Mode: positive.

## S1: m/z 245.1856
69.0702 5 C5H9+
86.0965 100 C5H12N+
128.1069 4 C7H14NO+
145.1335 8 C7H17N2O+
201.1597 14 C10H21N2O2+ loss of C2H4O
245.1858 7 C12H25N2O3+ (precursor)
Tentatively H-Leu-Ile-OH, CCC(C)C(NC(=O)C(N)CC(C)C)C(=O)O or a related isomer (C12H24N2O3, [M+H]+). Likely class: Carboxylic acids and derivatives. Retention 1.2 min.
Ranked candidates for C12H24N2O3 [M+H]+: Isoleucylisoleucine, CCC(C)C(N)C(=O)NC(C(=O)O)C(C)CC, p=0.06; Leucylleucine, CC(C)CC(N)C(=O)NC(CC(C)C)C(=O)O, p=0.05; H-Leu-Ile-OH, CCC(C)C(NC(=O)C(N)CC(C)C)C(=O)O, p=0.05; H-Ile-Leu-OH, CCC(C)C(N)C(=O)NC(CC(C)C)C(=O)O, p=0.04; none of these, p=0.80

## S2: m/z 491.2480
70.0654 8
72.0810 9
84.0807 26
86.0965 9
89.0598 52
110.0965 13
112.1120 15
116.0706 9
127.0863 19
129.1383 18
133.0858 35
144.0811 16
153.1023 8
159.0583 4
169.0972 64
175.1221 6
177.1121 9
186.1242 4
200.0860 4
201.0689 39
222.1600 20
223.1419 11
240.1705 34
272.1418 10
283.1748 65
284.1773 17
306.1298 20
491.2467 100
Small ions: 169.0972 C8H13N2O2+, 153.1023 C8H13N2O+, 144.0811 C10H10N+, 133.0858 C6H13O3+, 129.1383 C7H17N2+, 127.0863 C6H11N2O+, 116.0706 C5H10NO2+, 112.1120 C7H14N+, 110.0965 C7H12N+, 89.0598 C4H9O2+, 86.0965 C5H12N+, 84.0807 C5H10N+, 72.0810 C4H10N+, 70.0654 C4H8N+. Often a marker: 133.0858 (polyethylene glycol unit), 89.0598 (polyethylene glycol unit), 84.0807 (lysine or pipecolate immonium); isomers are possible. Retention 1.2 min.

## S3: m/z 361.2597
86.0965 17 C5H12N+
128.1069 14 C7H14NO+
142.1227 8 C8H16NO+
144.0807 100 C10H10N+
145.0842 5
145.1335 25 C7H17N2O+
159.1492 8 C8H19N2O+
161.1073 18 C10H13N2+
200.1280 9
201.1596 75 C10H21N2O2+
307.1644 7
325.1753 4
Tentative composition C20H33N4O2+. This ion alone may not settle the call. Retention 1.2 min.

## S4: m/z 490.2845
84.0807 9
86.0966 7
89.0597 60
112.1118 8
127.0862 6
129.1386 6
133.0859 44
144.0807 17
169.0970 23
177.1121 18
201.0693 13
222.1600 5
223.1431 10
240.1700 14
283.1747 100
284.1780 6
Small ions: 169.0970 C8H13N2O2+, 144.0807 C10H10N+, 133.0859 C6H13O3+, 129.1386 C7H17N2+, 112.1118 C7H14N+, 89.0597 C4H9O2+, 86.0966 C5H12N+, 84.0807 C5H10N+. Often a marker: 133.0859 (polyethylene glycol unit), 89.0597 (polyethylene glycol unit); isomers are possible. Retention 1.2 min.

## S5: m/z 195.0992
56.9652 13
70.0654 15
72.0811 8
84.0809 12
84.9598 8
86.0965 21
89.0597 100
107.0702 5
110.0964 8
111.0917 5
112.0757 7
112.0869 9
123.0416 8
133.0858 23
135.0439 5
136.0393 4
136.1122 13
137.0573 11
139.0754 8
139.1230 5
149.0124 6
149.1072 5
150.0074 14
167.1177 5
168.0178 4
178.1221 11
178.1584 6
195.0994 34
Small ions: 133.0858 C6H13O3+, 112.0869 C5H10N3+, 107.0702 C4H11O3+, 89.0597 C4H9O2+, 86.0965 C5H12N+, 84.0809 C5H10N+, 72.0811 C4H10N+, 70.0654 C4H8N+. Often a marker: 133.0858 (polyethylene glycol unit), 89.0597 (polyethylene glycol unit), 86.0965 (leucine or isoleucine immonium); isomers are possible. Retention 1.2 min.

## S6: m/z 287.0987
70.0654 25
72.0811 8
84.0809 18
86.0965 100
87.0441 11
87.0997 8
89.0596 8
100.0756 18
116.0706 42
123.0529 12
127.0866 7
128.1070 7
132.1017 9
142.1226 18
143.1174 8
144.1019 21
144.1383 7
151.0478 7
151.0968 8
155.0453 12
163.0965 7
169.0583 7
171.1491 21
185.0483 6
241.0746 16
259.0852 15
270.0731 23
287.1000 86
Formula candidates: C10H15N4O6+ (score 0.77, explains 71%). Top candidate: [M+H]+ of C10H14N4O6. Under C10H15N4O6+: main product ions: 163.0965 C7H15O4+, 155.0453 C6H7N2O3+, 144.1019 C7H14NO2+, 143.1174 C7H15N2O+, 128.1070 C7H14NO+, 127.0866 C6H11N2O+, 116.0706 C5H10NO2+, 100.0756 C5H10NO+, 89.0596 C4H9O2+, 87.0441 C4H7O2+, 86.0965 C5H12N+, 84.0809 C5H10N+, 72.0811 C4H10N+, 70.0654 C4H8N+. Mass differences fit NH3 to 270.0731. Retention 1.2 min.

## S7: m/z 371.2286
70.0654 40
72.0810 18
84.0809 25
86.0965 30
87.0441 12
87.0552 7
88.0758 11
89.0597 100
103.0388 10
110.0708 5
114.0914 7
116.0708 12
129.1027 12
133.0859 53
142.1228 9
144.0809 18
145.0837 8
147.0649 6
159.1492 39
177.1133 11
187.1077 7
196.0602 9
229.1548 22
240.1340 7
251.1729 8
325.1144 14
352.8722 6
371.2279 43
Formula candidates: C17H31N4O5+ (score 0.61, explains 93%). Top candidate: [M+H]+ of C17H30N4O5. Under C17H31N4O5+: assigned ions: 240.1340 C11H18N3O3+, 229.1548 C11H21N2O3+, 196.0602 C9H10NO4+, 187.1077 C8H15N2O3+, 159.1492 C8H19N2O+, 147.0649 C6H11O4+, 144.0809 C10H10N+, 142.1228 C8H16NO+, 129.1027 C6H13N2O+, 116.0708 C5H10NO2+, 114.0914 C6H12NO+, 110.0708 C5H8N3+, 103.0388 C4H7O3+, 88.0758 C4H10NO+, 87.0552 C3H7N2O+, 87.0441 C4H7O2+, 86.0965 C5H12N+, 84.0809 C5H10N+, 72.0810 C4H10N+, 70.0654 C4H8N+. Retention 1.2 min.

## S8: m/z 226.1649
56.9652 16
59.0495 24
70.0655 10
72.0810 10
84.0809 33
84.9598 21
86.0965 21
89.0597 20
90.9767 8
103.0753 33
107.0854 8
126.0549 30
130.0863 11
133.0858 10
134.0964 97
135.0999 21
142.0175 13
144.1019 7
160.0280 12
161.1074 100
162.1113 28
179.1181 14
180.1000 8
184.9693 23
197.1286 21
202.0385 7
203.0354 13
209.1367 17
Tentative composition C9H24NO5+. Much of the strong signal is not assigned to this ion. Retention 1.3 min.

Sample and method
Sample origin: Homo sapiens
Mass spectrometer: Q Exactive
Study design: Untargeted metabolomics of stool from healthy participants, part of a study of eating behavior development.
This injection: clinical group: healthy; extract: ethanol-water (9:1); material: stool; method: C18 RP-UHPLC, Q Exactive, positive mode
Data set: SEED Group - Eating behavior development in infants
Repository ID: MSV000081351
